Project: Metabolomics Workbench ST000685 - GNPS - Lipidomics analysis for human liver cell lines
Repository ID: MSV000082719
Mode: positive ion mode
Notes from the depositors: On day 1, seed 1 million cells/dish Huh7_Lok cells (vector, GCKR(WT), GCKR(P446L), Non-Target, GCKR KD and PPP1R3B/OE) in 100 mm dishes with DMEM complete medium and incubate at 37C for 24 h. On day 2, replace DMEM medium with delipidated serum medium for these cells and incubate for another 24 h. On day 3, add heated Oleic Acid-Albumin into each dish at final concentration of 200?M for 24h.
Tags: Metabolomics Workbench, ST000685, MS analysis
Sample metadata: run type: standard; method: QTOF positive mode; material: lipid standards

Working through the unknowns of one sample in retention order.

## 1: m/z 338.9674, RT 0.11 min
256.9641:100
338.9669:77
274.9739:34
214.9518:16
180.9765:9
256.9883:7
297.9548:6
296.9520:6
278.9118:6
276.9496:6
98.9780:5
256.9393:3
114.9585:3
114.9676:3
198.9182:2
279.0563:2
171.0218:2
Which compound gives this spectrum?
Reads as inorganic or metal-containing ion. Confidence 0.80.

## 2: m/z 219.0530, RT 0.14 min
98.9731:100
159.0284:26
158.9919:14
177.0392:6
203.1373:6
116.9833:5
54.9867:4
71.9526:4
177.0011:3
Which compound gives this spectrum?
Reads as metal adduct ion. Confidence 0.60.

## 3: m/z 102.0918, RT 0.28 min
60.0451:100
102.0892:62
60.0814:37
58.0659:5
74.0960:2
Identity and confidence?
Precursor loses C2H2O to 60.0814, C3H6 to 60.0451. Fragments: 60.0814 C3H10N+, 60.0451 C2H6NO+, 58.0659 C3H8N+. Best ion formula, uncertain: C5H12NO+. Confidence 0.80.

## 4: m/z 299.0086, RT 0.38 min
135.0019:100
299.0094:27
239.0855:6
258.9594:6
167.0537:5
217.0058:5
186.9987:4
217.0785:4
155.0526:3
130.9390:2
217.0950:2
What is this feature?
No confident formula. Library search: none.

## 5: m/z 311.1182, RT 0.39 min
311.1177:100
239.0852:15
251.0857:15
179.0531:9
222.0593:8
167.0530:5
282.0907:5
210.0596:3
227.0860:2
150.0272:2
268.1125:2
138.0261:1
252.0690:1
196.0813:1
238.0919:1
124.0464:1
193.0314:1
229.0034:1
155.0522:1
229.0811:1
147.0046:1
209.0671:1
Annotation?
Precursor loses HNCO to 268.1125. Best ion formula, uncertain: C8H16N8NaO4+. Confidence 0.59.
Chance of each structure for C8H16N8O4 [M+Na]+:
O=C1NCNC(=O)NCNC(=O)NCNC(=O)NCN1 (in silico) 17%
other 83%

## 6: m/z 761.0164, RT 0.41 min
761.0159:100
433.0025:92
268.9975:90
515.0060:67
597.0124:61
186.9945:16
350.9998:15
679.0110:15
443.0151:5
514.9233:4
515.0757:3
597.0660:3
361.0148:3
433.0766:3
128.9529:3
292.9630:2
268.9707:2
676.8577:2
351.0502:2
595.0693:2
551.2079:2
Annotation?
Reads as salt cluster ion (C18H27O18Na10+). Confidence 0.86.

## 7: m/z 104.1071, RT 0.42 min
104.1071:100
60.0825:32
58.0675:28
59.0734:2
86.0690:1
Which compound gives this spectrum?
Ion formula C5H14NO+; adduct and structure open. A better scan would help confirm this.

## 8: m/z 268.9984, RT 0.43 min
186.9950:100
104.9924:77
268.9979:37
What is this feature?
Reads as salt cluster ion (C6H9O6Na4+). A better scan would help confirm this. Confidence 0.95.

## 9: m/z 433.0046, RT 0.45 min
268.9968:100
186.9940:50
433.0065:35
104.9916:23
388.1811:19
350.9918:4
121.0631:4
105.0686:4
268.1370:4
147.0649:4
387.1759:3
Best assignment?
Reads as salt cluster ion (C10H15O10Na6+). Confidence 0.83.

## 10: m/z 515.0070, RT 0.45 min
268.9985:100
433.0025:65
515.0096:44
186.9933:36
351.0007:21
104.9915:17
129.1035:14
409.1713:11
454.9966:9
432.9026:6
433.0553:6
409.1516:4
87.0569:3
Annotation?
Reads as salt cluster ion (C12H18O12Na7+). Confidence 0.92.

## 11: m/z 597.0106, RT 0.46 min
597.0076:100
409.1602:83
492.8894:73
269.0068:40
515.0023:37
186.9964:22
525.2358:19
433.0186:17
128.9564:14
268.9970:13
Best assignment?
Reads as salt cluster ion (C14H21O14Na8+). A better scan would help confirm this. Confidence 0.86.

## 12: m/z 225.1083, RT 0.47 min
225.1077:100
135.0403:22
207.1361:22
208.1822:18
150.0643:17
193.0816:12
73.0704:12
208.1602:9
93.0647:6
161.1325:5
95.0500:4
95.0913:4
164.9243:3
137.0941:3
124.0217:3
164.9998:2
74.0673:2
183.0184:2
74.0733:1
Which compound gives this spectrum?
Precursor loses CH4O to 193.0816, C5H8O4 to 93.0647. Low-mass fragments fit 95.0500 C6H7O+. No confident formula. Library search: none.

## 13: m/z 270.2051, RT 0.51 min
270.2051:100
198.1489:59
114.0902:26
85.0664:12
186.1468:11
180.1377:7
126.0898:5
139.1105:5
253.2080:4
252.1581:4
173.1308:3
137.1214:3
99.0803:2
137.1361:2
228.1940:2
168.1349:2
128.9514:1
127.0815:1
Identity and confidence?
Fragment formulas: 198.1489 C11H20NO2+, 186.1468 C10H20NO2+, 180.1377 C11H18NO+, 139.1105 C9H15O+, 126.0898 C7H12NO+, 114.0902 C6H12NO+. Likely formula C15H27NO3 ([M+H]+, ion C15H28NO3+). Confidence 0.75.

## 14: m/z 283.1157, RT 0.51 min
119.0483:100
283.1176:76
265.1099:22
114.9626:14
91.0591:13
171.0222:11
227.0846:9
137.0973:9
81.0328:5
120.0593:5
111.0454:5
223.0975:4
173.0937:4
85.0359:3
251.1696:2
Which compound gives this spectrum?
Best ion formula, uncertain: C14H19O6+. A better scan would help confirm this. Confidence 0.80.

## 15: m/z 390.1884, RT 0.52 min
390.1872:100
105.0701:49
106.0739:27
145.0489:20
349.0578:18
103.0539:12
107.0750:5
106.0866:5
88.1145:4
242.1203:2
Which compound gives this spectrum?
Low-mass fragments fit 106.0866 C4H12NO2+, 105.0701 C8H9+, 103.0539 C8H7+. No confident formula. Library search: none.

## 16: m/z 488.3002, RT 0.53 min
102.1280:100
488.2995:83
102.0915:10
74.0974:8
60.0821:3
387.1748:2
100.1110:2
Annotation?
Best ion formula, uncertain: C28H42NO6+. A better scan would help confirm this. Confidence 0.70.
